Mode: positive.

dict(spectrum=1, precursor_mz=495.3284, charge_state="1+", mz_array=[495.328,155.031,341.304,83.085,71.086,57.070,81.070,104.107,184.072,490.826,67.055,95.086,85.101,248.853], intensity_array=[100,39,17,6,6,5,4,4,3,3,3,3,3,3], ion=["precursor","","","C6H11+","C5H11+","C4H9+","C6H9+","C5H14NO+","C7H10N3O3+","","C5H7+","C7H11+","C6H13+",""])
Best ion formula, uncertain: C24H43N6O5+. The call may need more than this one scan. Confidence 0.73. Eluted at 502 s.

dict(spectrum=2, precursor_mz=854.5648, charge_state="1+", mz_array=[184.073,86.096,146.981,69.070,460.989,345.976,53.937], intensity_array=[100,41,39,5,4,4,3], ion=["","C5H12N+","C2H5NaO4P+","C5H9+","","",""])
Best ion formula, uncertain: C48H82NNaO8P+. Confidence 0.81. Eluted at 503 s.

dict(spectrum=3, precursor_mz=437.3253, charge_state="1+", mz_array=[71.049,437.326,99.044,95.085,69.070,81.070,83.086,97.101,112.999,67.054,121.101,169.025,155.011,55.055,122.011,393.294,57.070,109.101,193.883,72.089,51.004], intensity_array=[100,75,61,32,27,26,14,13,11,11,10,9,9,8,8,7,7,7,7,5,5], ion=["C4H7O+","precursor","C5H7O2+","C7H11+","C5H9+","C6H9+","C6H11+","C7H13+","","C5H7+","C9H13+","","","C4H7+","","","C4H9+","C8H13+","","",""])
Best ion formula, uncertain: C26H45O5+. Confidence 0.88. Eluted at 506 s.

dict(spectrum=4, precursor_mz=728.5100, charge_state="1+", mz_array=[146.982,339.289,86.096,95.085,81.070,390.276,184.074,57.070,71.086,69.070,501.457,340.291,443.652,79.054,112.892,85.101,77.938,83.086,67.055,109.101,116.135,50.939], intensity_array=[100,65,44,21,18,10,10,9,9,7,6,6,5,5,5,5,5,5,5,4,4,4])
Small ions: 95.085 C7H11+, 86.096 C5H12N+, 81.070 C6H9+, 79.054 C6H7+, 71.086 C5H11+, 69.070 C5H9+, 57.070 C4H9+. Eluted at 510 s.

dict(spectrum=5, precursor_mz=792.5527, charge_state="1+", mz_array=[651.534,95.085,184.073,81.070,57.070,67.055,91.054,71.086,79.054,93.070,105.070,85.101,131.085,119.085,109.101,117.070,97.101,83.086,145.101,341.305,107.085,133.101], intensity_array=[100,81,71,67,66,61,59,59,52,51,46,43,41,40,37,31,29,27,23,23,20,20], ion=["C43H71O4+ loss of C2H8NO4P","C7H11+","C5H15NO4P+","C6H9+","C4H9+","C5H7+","C7H7+","C5H11+","C6H7+","C7H9+","C8H9+","C6H13+","C10H11+","C9H11+","C8H13+","C9H9+","C7H13+","C6H11+","C11H13+","C21H41O3+","C8H11+","C10H13+"])
Best ion formula, uncertain: C45H79NO8P+. Likely class: Glycerophospholipids. Confidence 0.85. Eluted at 527 s.

dict(spectrum=6, precursor_mz=728.5200, charge_state="1+", mz_array=[146.982,339.288,86.096,69.070,95.086,545.453,71.086,67.055,81.070,523.474,57.070,85.101,698.532,439.473,248.177,375.085,552.597,109.101,67.972], intensity_array=[100,29,28,20,10,9,9,9,8,7,7,7,7,6,6,6,6,5,5], ion=["C2H5NaO4P+","C21H39O3+","C5H12N+","C5H9+","C7H11+","C33H62NaO4+ loss of C5H14NO4P","C5H11+","C5H7+","C6H9+","","C4H9+","C6H13+","","","","","","C8H13+",""])
Likely formula C38H76NO8P ([M+Na]+, ion C38H76NNaO8P+). Likely class: Glycerophospholipids. Confidence 0.70. Eluted at 540 s.

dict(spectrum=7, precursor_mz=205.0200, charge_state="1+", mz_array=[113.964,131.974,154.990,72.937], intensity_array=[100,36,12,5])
Reads as inorganic or metal-containing ion. Confidence 0.80. Eluted at 542 s.

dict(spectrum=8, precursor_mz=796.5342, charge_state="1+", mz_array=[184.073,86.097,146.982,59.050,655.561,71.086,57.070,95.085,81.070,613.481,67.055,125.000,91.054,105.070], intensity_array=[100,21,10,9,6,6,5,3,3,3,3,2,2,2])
Small ions: 86.097 C5H12N+, 71.086 C5H11+, 59.050 C3H7O+, 57.070 C4H9+. Eluted at 543 s.

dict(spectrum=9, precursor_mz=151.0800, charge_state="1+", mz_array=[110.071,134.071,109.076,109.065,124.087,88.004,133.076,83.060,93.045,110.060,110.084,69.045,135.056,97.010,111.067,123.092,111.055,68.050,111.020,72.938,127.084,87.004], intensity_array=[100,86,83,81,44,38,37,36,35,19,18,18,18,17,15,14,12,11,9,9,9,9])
No annotation. Eluted at 546 s.

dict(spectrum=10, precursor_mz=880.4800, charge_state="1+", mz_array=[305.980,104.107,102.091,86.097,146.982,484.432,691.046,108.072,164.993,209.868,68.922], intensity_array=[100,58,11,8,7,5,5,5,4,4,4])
Small ions: 104.107 C5H14NO+, 102.091 C5H12NO+, 86.097 C5H12N+. Eluted at 556 s.

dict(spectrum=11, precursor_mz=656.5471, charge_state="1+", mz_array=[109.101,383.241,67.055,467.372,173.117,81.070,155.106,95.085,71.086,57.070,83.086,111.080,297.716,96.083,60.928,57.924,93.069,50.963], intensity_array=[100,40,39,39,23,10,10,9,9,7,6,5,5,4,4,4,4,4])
Small ions: 173.117 C9H17O3+, 155.106 C9H15O2+, 109.101 C8H13+, 95.085 C7H11+, 83.086 C6H11+, 81.070 C6H9+, 71.086 C5H11+, 67.055 C5H7+, 57.070 C4H9+. Ranked ion formulas (unconfirmed): C38H74NO7+ 0.31. Eluted at 572 s.

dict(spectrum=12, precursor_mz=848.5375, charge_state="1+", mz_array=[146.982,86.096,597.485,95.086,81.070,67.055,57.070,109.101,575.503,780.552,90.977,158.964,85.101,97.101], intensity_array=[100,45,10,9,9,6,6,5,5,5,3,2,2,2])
Small ions: 109.101 C8H13+, 95.086 C7H11+, 86.096 C5H12N+, 81.070 C6H9+, 67.055 C5H7+, 57.070 C4H9+. Eluted at 706 s.

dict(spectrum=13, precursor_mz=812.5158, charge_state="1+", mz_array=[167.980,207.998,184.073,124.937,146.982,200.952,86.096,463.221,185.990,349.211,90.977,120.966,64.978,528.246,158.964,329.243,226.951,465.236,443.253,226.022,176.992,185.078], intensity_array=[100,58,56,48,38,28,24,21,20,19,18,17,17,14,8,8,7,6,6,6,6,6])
Small ions: 86.096 C5H12N+. Eluted at 706 s.

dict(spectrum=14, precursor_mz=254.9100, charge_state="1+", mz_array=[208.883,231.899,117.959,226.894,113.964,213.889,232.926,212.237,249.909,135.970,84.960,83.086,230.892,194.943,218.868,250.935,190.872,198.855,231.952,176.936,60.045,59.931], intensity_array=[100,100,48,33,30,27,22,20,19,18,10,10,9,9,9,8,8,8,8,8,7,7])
Reads as inorganic or metal-containing ion. Confidence 0.80. Eluted at 713 s.

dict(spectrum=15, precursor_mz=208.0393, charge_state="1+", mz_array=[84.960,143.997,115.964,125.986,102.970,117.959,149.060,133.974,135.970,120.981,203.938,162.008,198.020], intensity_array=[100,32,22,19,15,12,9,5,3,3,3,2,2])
Reads as calcium adduct ion (CaC7H10N3O2+). Confidence 0.80. Eluted at 720 s.

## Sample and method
Organism: Mus musculus
Mass spectrometer: Q Exactive
Preparation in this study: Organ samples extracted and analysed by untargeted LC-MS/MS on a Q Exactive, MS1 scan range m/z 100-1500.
Sex: female
Material: lung
Project: ABX 3D Mouse Plates 22-28
